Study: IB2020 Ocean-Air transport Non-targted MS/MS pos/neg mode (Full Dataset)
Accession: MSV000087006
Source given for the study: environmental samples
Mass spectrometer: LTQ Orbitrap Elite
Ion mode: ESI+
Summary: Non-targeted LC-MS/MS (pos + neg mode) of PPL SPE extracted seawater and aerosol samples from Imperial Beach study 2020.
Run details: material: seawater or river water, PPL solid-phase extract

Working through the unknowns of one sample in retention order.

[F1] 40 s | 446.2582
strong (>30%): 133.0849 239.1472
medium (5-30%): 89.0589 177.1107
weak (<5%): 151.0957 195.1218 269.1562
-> Tentative formulas, best first: C18H40NO11+, score 0.70. If right, neutral C18H36O11, [M+NH4]+. If C18H40NO11+: fragments: 239.1472 C10H23O6+, 177.1107 C8H17O4+, 133.0849 C6H13O3+, 89.0589 C4H9O2+. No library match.

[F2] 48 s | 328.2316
strong (>30%): 89.0589 [C4H9O2+] 133.0852 [C6H13O3+] 142.0854 158.1172 [C8H16NO2+] 176.1270 [C8H18NO3+] 283.1740 [C12H27O7+ loss of C2H7N] 310.0907
medium (5-30%): 70.0651 90.0625 96.0350 104.1065 111.0435 [C6H7O2+] 119.8841 134.0887 140.1066 142.0180 158.9017 164.1549 177.1109 [C8H17O4+] 184.0723 187.1438 220.2593 224.0731 240.7981 248.7249 292.0499 292.0815 310.1325
-> Tentative composition C14H34NO7+.

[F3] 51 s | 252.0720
strong (>30%): 252.0700 [C9H10N5O4+ (precursor)]
medium (5-30%): 136.0608 [C5H6N5+] 162.0764 [C7H8N5+ loss of C2H2O4] 188.0554 [C8H6N5O+ loss of CH2O2 + H2O] 192.0503 [C7H6N5O2+ loss of C2H4O2] 206.0658 [C8H8N5O2+ loss of CH2O2] 224.1142 234.0595 [C9H8N5O3+ loss of H2O] 234.1104
weak (<5%): 176.0928 188.0936 193.0948 206.1025 217.8847 220.0951 223.1071
-> Ion C9H10N5O4+, likely [M+H]+ of C9H9N5O4; structure open. Likely class: Carboxylic acids and derivatives.
Possible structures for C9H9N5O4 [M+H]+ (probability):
  2-(9H-purin-6-ylamino)butanedioic acid, O=C(O)CC(Nc1ncnc2[nH]cnc12)C(=O)O (0.48)
  O=C(O)CC(N=c1ncnc2[nH][nH]cc1-2)C(=O)O (in silico) (0.03)
  other (0.49)
